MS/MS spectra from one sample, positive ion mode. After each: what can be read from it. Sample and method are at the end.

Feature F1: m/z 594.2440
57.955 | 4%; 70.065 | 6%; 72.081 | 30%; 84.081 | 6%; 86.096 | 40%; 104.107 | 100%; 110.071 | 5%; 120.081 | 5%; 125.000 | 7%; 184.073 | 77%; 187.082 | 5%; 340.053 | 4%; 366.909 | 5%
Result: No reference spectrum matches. Formula: undetermined. Small ions: 120.081 C8H10N+, 110.071 C5H8N3+, 104.107 C5H14NO+, 86.096 C5H12N+, 84.081 C5H10N+, 72.081 C4H10N+, 70.065 C4H8N+. It comes off at 4.2 min.

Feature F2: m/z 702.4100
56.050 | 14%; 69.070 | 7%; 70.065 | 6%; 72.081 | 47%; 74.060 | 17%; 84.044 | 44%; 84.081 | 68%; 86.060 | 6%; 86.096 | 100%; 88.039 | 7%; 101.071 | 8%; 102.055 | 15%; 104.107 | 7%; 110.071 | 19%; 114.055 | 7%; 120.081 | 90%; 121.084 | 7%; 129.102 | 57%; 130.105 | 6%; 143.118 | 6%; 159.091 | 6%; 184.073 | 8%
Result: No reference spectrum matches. Formula: undetermined. Small ions: 159.091 C10H11N2+, 143.118 C7H15N2O+, 129.102 C6H13N2O+, 120.081 C8H10N+, 114.055 C5H8NO2+, 110.071 C5H8N3+, 104.107 C5H14NO+, 102.055 C4H8NO2+, 101.071 C4H9N2O+, 88.039 C3H6NO2+, 86.096 C5H12N+, 86.060 C4H8NO+, 84.081 C5H10N+, 84.044 C4H6NO+, 74.060 C3H8NO+, 72.081 C4H10N+, 70.065 C4H8N+, 69.070 C5H9+, 56.050 C3H6N+. It comes off at 4.3 min.

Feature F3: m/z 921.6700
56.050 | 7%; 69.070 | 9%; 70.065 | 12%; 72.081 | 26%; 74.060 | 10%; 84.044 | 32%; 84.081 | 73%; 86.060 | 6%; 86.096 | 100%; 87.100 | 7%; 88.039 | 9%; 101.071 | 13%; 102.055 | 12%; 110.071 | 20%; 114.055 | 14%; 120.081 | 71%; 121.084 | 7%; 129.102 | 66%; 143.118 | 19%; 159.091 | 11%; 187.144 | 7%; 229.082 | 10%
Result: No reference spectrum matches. Formula: undetermined. Small ions: 159.091 C10H11N2+, 143.118 C7H15N2O+, 129.102 C6H13N2O+, 120.081 C8H10N+, 114.055 C5H8NO2+, 110.071 C5H8N3+, 102.055 C4H8NO2+, 101.071 C4H9N2O+, 88.039 C3H6NO2+, 86.096 C5H12N+, 86.060 C4H8NO+, 84.081 C5H10N+, 84.044 C4H6NO+, 74.060 C3H8NO+, 72.081 C4H10N+, 70.065 C4H8N+, 69.070 C5H9+, 56.050 C3H6N+. It comes off at 4.4 min.

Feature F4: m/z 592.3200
86.096 | 27% C5H12N+; 91.908 | 4%; 104.107 | 100% C5H14NO+; 125.000 | 4%; 146.981 | 5% C2H5NaO4P+; 184.073 | 58%; 409.256 | 7% C21H38NaO6+; 533.246 | 5% C23H43NaO10P+
Result: Tentatively the lipid LPC 18:1;O3 (C26H52NO10P, [M+Na]+). Confidence 0.55. It comes off at 4.4 min.

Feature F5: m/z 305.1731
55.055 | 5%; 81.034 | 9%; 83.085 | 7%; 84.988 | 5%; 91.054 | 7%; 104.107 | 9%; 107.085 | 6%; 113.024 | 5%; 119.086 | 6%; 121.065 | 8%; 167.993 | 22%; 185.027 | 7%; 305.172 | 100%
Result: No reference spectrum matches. Formula: undetermined. Small ions: 121.065 C8H9O+, 119.086 C9H11+, 113.024 C5H5O3+, 107.085 C8H11+, 104.107 C5H14NO+, 91.054 C7H7+, 83.085 C6H11+, 81.034 C5H5O+. It comes off at 4.5 min.

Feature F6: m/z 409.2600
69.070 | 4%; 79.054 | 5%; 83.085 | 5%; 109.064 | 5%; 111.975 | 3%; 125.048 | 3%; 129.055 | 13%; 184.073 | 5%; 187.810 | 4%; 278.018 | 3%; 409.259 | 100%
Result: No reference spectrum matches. Candidate ion formulas, none certain: C20H41O6S+ 0.09. Small ions: 129.055 C6H9O3+, 83.085 C6H11+, 79.054 C6H7+, 69.070 C5H9+. It comes off at 4.6 min.

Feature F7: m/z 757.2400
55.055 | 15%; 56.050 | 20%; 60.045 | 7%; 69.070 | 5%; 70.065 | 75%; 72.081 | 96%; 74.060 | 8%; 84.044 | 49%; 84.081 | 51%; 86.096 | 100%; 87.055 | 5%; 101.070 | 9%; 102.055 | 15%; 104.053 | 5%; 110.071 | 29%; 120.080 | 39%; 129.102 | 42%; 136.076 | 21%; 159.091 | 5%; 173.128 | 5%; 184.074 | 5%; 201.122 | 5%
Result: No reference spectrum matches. Candidate ion formulas, none certain: C31H41N4O18+ 0.11. Small ions: 173.128 C8H17N2O2+, 159.091 C10H11N2+, 136.076 C8H10NO+, 129.102 C6H13N2O+, 120.080 C8H10N+, 110.071 C5H8N3+, 102.055 C4H8NO2+, 101.070 C4H9N2O+, 87.055 C3H7N2O+, 86.096 C5H12N+, 84.081 C5H10N+, 84.044 C4H6NO+, 74.060 C3H8NO+, 72.081 C4H10N+, 70.065 C4H8N+, 69.070 C5H9+, 60.045 C2H6NO+, 56.050 C3H6N+, 55.055 C4H7+. It comes off at 4.6 min.

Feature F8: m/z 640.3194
86.096 | 19% C5H12N+; 104.107 | 100% C5H14NO+; 581.248 | 11% C27H43NaO10P+
Result: Probably PC 22:4;O2, C30H52NO10P, as [M+Na]+. Confidence 0.73. It comes off at 4.7 min.

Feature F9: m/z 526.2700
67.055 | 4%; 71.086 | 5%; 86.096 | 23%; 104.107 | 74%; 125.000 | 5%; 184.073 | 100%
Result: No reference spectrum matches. Formula: undetermined. Small ions: 104.107 C5H14NO+, 86.096 C5H12N+. It comes off at 4.7 min.

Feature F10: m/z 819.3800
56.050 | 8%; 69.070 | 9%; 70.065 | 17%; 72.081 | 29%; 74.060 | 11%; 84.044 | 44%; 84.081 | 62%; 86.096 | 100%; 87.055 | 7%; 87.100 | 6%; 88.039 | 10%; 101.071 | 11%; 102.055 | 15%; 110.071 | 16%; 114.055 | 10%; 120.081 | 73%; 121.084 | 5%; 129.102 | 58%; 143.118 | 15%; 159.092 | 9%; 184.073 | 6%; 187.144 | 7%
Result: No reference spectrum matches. Formula: undetermined. Small ions: 159.092 C10H11N2+, 143.118 C7H15N2O+, 129.102 C6H13N2O+, 120.081 C8H10N+, 114.055 C5H8NO2+, 110.071 C5H8N3+, 102.055 C4H8NO2+, 101.071 C4H9N2O+, 88.039 C3H6NO2+, 87.055 C3H7N2O+, 86.096 C5H12N+, 84.081 C5H10N+, 84.044 C4H6NO+, 74.060 C3H8NO+, 72.081 C4H10N+, 70.065 C4H8N+, 69.070 C5H9+, 56.050 C3H6N+. It comes off at 4.7 min.

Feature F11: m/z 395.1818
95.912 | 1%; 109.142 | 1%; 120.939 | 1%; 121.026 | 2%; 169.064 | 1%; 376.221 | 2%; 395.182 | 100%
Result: Tentative composition C22H28NaO5+. It comes off at 4.8 min.

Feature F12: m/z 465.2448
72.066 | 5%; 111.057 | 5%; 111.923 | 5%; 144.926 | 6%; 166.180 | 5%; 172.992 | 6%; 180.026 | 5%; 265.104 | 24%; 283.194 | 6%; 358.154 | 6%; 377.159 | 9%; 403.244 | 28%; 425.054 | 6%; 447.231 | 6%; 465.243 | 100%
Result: Tentative composition C23H38NaO8+. It comes off at 4.8 min.

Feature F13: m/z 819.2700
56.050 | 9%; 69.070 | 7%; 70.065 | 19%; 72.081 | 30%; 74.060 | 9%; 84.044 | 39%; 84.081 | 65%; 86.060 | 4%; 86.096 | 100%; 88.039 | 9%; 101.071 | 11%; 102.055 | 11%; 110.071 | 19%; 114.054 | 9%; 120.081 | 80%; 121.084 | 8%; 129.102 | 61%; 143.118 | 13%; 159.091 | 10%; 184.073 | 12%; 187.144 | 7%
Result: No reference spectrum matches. Formula: undetermined. Small ions: 159.091 C10H11N2+, 143.118 C7H15N2O+, 129.102 C6H13N2O+, 120.081 C8H10N+, 114.054 C5H8NO2+, 110.071 C5H8N3+, 102.055 C4H8NO2+, 101.071 C4H9N2O+, 88.039 C3H6NO2+, 86.096 C5H12N+, 84.081 C5H10N+, 84.044 C4H6NO+, 74.060 C3H8NO+, 72.081 C4H10N+, 70.065 C4H8N+, 69.070 C5H9+, 56.050 C3H6N+. It comes off at 4.9 min.

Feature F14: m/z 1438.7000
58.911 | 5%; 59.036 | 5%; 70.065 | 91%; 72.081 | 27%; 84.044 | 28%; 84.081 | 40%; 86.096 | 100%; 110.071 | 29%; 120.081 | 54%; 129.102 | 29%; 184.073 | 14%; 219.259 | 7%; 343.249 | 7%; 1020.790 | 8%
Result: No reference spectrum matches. Formula: undetermined. Small ions: 129.102 C6H13N2O+, 120.081 C8H10N+, 110.071 C5H8N3+, 86.096 C5H12N+, 84.081 C5H10N+, 84.044 C4H6NO+, 72.081 C4H10N+, 70.065 C4H8N+. It comes off at 4.9 min.

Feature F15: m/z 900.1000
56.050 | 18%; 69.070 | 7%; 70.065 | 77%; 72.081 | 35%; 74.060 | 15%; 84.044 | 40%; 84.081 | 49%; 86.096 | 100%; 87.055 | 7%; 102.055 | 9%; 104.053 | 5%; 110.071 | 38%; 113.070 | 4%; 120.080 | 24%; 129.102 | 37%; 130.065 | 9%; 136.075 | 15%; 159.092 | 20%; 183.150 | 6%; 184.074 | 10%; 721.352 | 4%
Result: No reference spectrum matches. Formula: undetermined. Small ions: 159.092 C10H11N2+, 136.075 C8H10NO+, 130.065 C9H8N+, 129.102 C6H13N2O+, 120.080 C8H10N+, 110.071 C5H8N3+, 102.055 C4H8NO2+, 87.055 C3H7N2O+, 86.096 C5H12N+, 84.081 C5H10N+, 84.044 C4H6NO+, 74.060 C3H8NO+, 72.081 C4H10N+, 70.065 C4H8N+, 69.070 C5H9+, 56.050 C3H6N+. It comes off at 5.0 min.

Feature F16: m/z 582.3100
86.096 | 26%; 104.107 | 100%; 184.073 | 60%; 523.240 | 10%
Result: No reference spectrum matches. Formula: undetermined. Small ions: 104.107 C5H14NO+, 86.096 C5H12N+. It comes off at 5.0 min.

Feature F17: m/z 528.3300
59.073 | 4%; 85.028 | 15% C4H5O2+; 86.096 | 8% C5H12N+; 104.107 | 58% C5H14NO+; 184.073 | 100% C5H15NO4P+; 312.117 | 5%; 386.326 | 4% C22H44NO4+; 398.192 | 5% C16H33NO8P+; 424.419 | 4%
Result: Tentatively the lipid LPC 16:0;O2 (C24H50NO9P, [M+H]+). Confidence 0.84. It comes off at 5.2 min.

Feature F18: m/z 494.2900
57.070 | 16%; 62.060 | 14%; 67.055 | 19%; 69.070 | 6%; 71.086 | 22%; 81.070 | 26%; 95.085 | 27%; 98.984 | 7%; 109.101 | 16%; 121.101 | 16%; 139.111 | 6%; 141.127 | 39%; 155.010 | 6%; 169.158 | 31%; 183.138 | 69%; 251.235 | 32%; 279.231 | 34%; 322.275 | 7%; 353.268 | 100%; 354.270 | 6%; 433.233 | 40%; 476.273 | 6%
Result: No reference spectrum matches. Formula: undetermined. Small ions: 169.158 C11H21O+, 141.127 C9H17O+, 139.111 C9H15O+, 121.101 C9H13+, 109.101 C8H13+, 95.085 C7H11+, 81.070 C6H9+, 71.086 C5H11+, 69.070 C5H9+, 67.055 C5H7+, 62.060 C2H8NO+, 57.070 C4H9+. It comes off at 5.3 min.

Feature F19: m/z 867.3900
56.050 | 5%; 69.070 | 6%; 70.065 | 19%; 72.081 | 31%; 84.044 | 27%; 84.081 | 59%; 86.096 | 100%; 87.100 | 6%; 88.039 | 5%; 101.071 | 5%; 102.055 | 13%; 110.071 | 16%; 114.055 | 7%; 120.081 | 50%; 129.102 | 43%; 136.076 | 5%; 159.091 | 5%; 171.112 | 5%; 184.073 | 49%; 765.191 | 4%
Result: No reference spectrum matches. Formula: undetermined. Small ions: 171.112 C8H15N2O2+, 159.091 C10H11N2+, 129.102 C6H13N2O+, 120.081 C8H10N+, 114.055 C5H8NO2+, 110.071 C5H8N3+, 102.055 C4H8NO2+, 88.039 C3H6NO2+, 86.096 C5H12N+, 84.081 C5H10N+, 84.044 C4H6NO+, 72.081 C4H10N+, 70.065 C4H8N+, 69.070 C5H9+, 56.050 C3H6N+. It comes off at 5.5 min.

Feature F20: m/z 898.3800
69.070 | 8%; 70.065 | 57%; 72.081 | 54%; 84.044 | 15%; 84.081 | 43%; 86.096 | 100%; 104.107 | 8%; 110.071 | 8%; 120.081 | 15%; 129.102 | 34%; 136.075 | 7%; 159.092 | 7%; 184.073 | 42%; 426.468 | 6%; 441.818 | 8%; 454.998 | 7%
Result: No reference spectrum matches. Formula: undetermined. Small ions: 159.092 C10H11N2+, 136.075 C8H10NO+, 129.102 C6H13N2O+, 120.081 C8H10N+, 110.071 C5H8N3+, 104.107 C5H14NO+, 86.096 C5H12N+, 84.081 C5H10N+, 84.044 C4H6NO+, 72.081 C4H10N+, 70.065 C4H8N+, 69.070 C5H9+. It comes off at 5.5 min.

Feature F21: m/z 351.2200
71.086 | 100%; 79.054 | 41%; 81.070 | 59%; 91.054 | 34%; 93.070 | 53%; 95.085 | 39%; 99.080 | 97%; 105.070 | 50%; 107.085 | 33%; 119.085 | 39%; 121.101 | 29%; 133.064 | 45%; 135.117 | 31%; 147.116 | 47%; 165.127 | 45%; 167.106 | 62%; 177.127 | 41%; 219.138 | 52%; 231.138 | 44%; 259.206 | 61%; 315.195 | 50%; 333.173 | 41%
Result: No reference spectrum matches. Formula: undetermined. Small ions: 165.127 C11H17O+, 147.116 C11H15+, 135.117 C10H15+, 121.101 C9H13+, 119.085 C9H11+, 107.085 C8H11+, 105.070 C8H9+, 99.080 C6H11O+, 95.085 C7H11+, 93.070 C7H9+, 91.054 C7H7+, 81.070 C6H9+, 79.054 C6H7+, 71.086 C5H11+. It comes off at 5.6 min.

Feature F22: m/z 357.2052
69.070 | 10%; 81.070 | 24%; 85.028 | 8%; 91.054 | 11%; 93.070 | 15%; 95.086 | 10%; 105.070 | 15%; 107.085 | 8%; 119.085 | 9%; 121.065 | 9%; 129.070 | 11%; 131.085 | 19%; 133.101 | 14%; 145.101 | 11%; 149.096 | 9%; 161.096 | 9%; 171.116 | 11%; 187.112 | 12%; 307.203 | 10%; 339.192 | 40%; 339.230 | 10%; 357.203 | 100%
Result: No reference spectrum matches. Formula: undetermined. Small ions: 171.116 C13H15+, 149.096 C10H13O+, 145.101 C11H13+, 133.101 C10H13+, 131.085 C10H11+, 129.070 C10H9+, 121.065 C8H9O+, 119.085 C9H11+, 107.085 C8H11+, 105.070 C8H9+, 95.086 C7H11+, 93.070 C7H9+, 91.054 C7H7+, 85.028 C4H5O2+, 69.070 C5H9+. It comes off at 5.6 min.

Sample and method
Species: Mus musculus
Acquired on: Q Exactive
Preparation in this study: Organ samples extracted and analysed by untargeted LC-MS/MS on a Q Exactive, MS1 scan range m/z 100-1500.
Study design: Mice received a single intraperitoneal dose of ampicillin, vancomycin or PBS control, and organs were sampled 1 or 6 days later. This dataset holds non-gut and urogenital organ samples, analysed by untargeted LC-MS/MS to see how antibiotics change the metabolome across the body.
Sex: female
Material: heart
Data set: ABX 3D Mouse Plates 22-28
Tags: 3DMouse
Accession: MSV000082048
